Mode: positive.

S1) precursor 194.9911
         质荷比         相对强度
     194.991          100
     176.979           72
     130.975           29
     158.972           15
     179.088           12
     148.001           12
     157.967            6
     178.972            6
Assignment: C6H4NaO6+; most likely C6H4O6 as [M+Na]+. No structure assigned. This scan alone may not settle the call. Estimated probability 0.84. Observed at 1.7 min.
Ranked candidates for C6H4O6 [M+Na]+: Tetrahydroxyquinone, O=C1C(O)=C(O)C(=O)C(O)=C1O, p=0.07; 4-hydroxyfuran-2,3-dicarboxylic acid, O=C(O)c1occ(O)c1C(=O)O, p=0.03; something else, p=0.90

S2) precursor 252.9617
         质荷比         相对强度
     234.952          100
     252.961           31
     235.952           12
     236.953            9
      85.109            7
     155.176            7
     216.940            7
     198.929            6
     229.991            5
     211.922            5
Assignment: Likely inorganic or metal-containing ion. Estimated probability 0.80. Observed at 1.7 min.

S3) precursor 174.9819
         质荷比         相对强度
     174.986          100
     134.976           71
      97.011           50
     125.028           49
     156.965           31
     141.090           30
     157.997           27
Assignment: Likely inorganic or metal-containing ion. This scan alone may not settle the call. Estimated probability 0.74. Observed at 1.7 min.

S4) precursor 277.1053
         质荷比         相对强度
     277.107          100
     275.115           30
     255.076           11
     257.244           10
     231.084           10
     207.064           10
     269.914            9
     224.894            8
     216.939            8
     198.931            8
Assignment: Best ion formula, uncertain: C10H22KO6+. Another ion of the same compound would help confirm this. Observed at 1.8 min.

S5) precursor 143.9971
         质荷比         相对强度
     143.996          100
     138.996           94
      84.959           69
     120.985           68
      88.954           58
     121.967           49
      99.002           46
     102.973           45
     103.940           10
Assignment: Likely inorganic or metal-containing ion. Estimated probability 0.80. Observed at 1.8 min.

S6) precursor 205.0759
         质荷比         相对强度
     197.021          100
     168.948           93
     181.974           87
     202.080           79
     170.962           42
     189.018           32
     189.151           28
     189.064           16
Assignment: Likely metal adduct ion. This scan alone may not settle the call. Estimated probability 0.67. Observed at 1.9 min.

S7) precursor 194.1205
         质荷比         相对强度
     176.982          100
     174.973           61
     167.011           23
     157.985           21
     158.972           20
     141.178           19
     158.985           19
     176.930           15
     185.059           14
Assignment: Likely inorganic or metal-containing ion. Estimated probability 0.80. Observed at 1.9 min.

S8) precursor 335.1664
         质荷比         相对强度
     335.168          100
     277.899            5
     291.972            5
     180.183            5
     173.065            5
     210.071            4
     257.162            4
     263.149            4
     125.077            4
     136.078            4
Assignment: Composition C13H28NaO8+; not identified further. Another ion of the same compound would help confirm this. Observed at 1.9 min.

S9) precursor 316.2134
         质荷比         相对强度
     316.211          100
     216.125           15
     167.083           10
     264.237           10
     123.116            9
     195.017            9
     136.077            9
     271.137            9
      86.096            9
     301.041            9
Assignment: Best ion formula, uncertain: C16H30NO5+. This scan alone may not settle the call. Observed at 2.0 min.

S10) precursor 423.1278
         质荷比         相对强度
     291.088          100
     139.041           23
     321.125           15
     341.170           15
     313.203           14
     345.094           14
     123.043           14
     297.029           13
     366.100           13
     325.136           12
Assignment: [M+H]+ of C20H22O10; a weak lead is Oc1ccc(C2Oc3cc(OC4OCC(O)C(O)C4O)cc(O)c3CC2O)cc1O or something close to it. Much of the strong signal is not assigned to this ion. Observed at 2.0 min.

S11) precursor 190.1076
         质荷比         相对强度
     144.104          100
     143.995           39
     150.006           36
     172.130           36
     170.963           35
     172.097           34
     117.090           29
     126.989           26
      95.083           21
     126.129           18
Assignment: Best ion formula, uncertain: C8H16NO4+. Much of the strong signal is not assigned to this ion. Observed at 2.1 min.

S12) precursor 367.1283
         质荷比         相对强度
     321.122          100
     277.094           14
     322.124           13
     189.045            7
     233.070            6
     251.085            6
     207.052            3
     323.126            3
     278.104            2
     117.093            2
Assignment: Mass differences fit CH2O2 to 321.122. Formula candidates: C20H19N2O5+ (score 0.80, explains 79%). Top candidate: [M+H]+ of C20H18N2O5. Assuming C20H19N2O5+: fragments: 321.122 C19H17N2O3+, 251.085 C15H11N2O2+, 233.070 C15H9N2O+. Observed at 2.1 min.

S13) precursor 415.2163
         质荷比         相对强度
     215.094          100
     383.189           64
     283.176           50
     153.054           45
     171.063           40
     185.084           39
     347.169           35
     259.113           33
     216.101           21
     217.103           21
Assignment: Mass differences fit CH4O to 383.189, C5H8O4 to 283.176. Observed at 2.1 min.

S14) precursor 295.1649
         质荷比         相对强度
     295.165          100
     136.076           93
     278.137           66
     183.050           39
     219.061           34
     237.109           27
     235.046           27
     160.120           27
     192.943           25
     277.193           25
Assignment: Best ion formula, uncertain: C15H23N2O4+. This scan alone may not settle the call. Observed at 2.2 min.

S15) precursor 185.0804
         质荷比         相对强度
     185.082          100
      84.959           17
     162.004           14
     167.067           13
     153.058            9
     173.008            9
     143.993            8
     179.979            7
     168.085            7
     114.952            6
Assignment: Best ion formula, uncertain: C9H13O4+. This scan alone may not settle the call. Observed at 2.2 min.

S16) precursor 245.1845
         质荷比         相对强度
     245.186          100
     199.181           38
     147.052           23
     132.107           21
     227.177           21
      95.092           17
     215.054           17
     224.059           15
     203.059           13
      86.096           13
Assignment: Composition C12H25N2O3+; not identified further. This scan alone may not settle the call. Observed at 2.2 min.

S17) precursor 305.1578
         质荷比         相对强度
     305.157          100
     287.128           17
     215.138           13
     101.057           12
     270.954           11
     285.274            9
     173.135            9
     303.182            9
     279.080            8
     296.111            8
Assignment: Best ion formula, uncertain: C12H26NaO7+. Another ion of the same compound would help confirm this. Observed at 2.2 min.

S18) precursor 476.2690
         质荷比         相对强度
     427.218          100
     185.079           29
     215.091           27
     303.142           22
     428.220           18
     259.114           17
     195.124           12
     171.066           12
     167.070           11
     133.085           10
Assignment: Formula candidates: C23H42NO7S+ (score 0.19, explains 93%). Observed at 2.2 min.

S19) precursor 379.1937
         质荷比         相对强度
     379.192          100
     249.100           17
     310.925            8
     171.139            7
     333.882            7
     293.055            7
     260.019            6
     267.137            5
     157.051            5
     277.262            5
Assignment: Best ion formula, uncertain: C15H32NaO9+. Another ion of the same compound would help confirm this. Observed at 2.3 min.

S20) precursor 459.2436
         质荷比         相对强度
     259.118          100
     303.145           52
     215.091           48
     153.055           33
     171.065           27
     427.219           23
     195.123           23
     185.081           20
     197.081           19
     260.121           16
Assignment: Mass differences fit CH4O to 427.219. Observed at 2.3 min.

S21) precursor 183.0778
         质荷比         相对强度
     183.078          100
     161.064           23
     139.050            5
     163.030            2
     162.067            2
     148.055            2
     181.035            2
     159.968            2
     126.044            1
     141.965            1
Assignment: Likely inorganic or metal-containing ion. This scan alone may not settle the call. Estimated probability 0.72. Observed at 2.3 min.

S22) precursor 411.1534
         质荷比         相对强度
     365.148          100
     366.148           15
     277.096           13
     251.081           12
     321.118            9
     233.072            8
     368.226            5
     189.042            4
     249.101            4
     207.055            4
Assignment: Mass differences fit CH2O2 to 365.148. Formula candidates: C22H23N2O6+ (score 0.42, explains 87%). Observed at 2.3 min.

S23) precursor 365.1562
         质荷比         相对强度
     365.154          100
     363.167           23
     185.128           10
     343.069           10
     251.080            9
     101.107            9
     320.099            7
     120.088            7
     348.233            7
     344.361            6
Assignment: Mass differences fit C2H7N to 320.099. Fragments with one fitting formula: 101.107 C5H13N2+. Observed at 2.3 min.

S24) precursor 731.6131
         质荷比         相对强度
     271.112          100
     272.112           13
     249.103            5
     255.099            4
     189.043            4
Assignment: Formula candidates: C41H83N2O8+ (score 0.09, explains 68%). Observed at 2.4 min.

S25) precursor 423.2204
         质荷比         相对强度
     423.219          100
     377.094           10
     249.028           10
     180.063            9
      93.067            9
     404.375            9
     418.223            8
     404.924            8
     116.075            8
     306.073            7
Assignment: Best ion formula, uncertain: C17H36NaO10+. Another ion of the same compound would help confirm this. Observed at 2.4 min.

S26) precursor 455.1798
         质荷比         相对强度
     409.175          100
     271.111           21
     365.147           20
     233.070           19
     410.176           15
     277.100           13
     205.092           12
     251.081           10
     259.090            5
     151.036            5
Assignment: Mass differences fit CH2O2 to 409.175. Formula candidates: C24H27N2O7+ (score 0.48, explains 88%). Observed at 2.5 min.

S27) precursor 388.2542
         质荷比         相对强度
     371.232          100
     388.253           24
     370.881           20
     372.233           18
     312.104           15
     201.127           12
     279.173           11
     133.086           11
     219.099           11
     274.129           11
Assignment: [M+NH4]+ of C16H34O9, probably Octaethylene glycol, OCCOCCOCCOCCOCCOCCOCCOCCO. This scan alone may not settle the call. Estimated probability 0.82. Observed at 2.5 min.
Ranked candidates for C16H34O9 [M+NH4]+: Octaethylene glycol, OCCOCCOCCOCCOCCOCCOCCOCCO, p=0.82; something else, p=0.18
Annotated peaks: 133.086: C6H13O3+ (*CCOCCOCCO); 201.127: C14H17O+ (loss of C2H21NO8); 371.232: C16H35O9+ (loss of NH3); 388.253: C16H38NO9+ (precursor)

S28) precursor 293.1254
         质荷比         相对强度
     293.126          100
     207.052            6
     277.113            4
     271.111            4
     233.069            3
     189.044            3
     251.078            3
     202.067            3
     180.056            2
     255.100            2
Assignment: Mass differences fit C3H6 to 251.078. Observed at 2.5 min.

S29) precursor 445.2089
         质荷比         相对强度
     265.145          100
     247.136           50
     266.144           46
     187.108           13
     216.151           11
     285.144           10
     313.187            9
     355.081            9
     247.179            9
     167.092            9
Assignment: C21H33O10+; most likely C21H32O10 as [M+H]+. No structure assigned. Estimated probability 0.86. Observed at 2.5 min.
Ranked candidates for C21H32O10 [M+H]+: dihydrophaseic acid 4-O-glucoside, CC(C=CC1(O)C2(C)COC1(C)CC(OC1OC(CO)C(O)C(O)C1O)C2)=CC(=O)O, p=0.22; something else, p=0.78
Annotated peaks: 167.092: C6H15O5+; 247.136: C15H19O3+ (loss of C6H14O7); 265.145: C15H21O4+ (loss of C6H12O6); 313.187: C13H29O8+ (loss of C8H4O2)

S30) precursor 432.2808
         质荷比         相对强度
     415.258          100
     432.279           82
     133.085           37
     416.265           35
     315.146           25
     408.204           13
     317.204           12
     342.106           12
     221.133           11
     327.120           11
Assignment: [M+NH4]+ of C18H38O10, probably Nonaethylene glycol, OCCOCCOCCOCCOCCOCCOCCOCCOCCO. This scan alone may not settle the call. Estimated probability 0.81. Observed at 2.6 min.
Ranked candidates for C18H38O10 [M+NH4]+: Nonaethylene glycol, OCCOCCOCCOCCOCCOCCOCCOCCOCCO, p=0.81; something else, p=0.19
Annotated peaks: 133.085: C6H13O3+ (*CCOCCOCCO); 221.133: C17H17+; 415.258: C18H39O10+ (loss of NH3); 432.279: C18H42NO10+ (precursor)

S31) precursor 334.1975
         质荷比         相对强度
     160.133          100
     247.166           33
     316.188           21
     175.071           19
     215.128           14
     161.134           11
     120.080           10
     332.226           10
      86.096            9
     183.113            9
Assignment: Best ion formula, uncertain: C19H28NO4+. This scan alone may not settle the call. Estimated probability 0.76. Observed at 2.6 min.
Annotated peaks: 86.096: C5H12N+; 120.080: C8H10N+; 160.133: C8H18NO2+ (loss of C11H10O2); 215.128: C11H19O4+ (loss of C8H9N); 316.188: C19H26NO3+ (loss of H2O)

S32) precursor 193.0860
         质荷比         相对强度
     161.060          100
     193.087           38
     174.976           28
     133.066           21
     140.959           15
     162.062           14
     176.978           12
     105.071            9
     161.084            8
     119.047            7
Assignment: C11H13O3+; most likely C11H12O3 as [M+H]+. No structure assigned. Class: Cinnamic acids and derivatives. Estimated probability 0.89. Observed at 2.7 min.
Ranked candidates for C11H12O3 [M+H]+: methyl 4-methoxycinnamate, COC(=O)C=Cc1ccc(OC)cc1, p=0.36; something else, p=0.64
Annotated peaks: 105.071: C8H9+ (loss of C3H4O3); 133.066: C9H9O+ (loss of C2H4O2); 161.060: C10H9O2+ (loss of CH4O); 193.087: C11H13O3+ (precursor)

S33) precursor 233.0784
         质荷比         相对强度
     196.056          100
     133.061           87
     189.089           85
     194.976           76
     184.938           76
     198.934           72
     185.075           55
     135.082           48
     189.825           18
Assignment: Mass differences fit CO2 to 189.089, CH4S to 185.075. Observed at 2.7 min.

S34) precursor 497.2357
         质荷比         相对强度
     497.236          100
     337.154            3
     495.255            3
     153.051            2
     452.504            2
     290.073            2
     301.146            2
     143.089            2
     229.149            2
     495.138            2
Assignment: Best ion formula, uncertain: C20H42KO11+. Another ion of the same compound would help confirm this. Observed at 2.7 min.

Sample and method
Source: Homo sapiens
Instrument: maXis
Extract: ethanol-water 1:1
Clinical group: healthy
Material: facial skin swab
Method: C18 reverse phase, ESI positive, maXis
Title: Shiseido skin samples
Tags: skin, beauty products
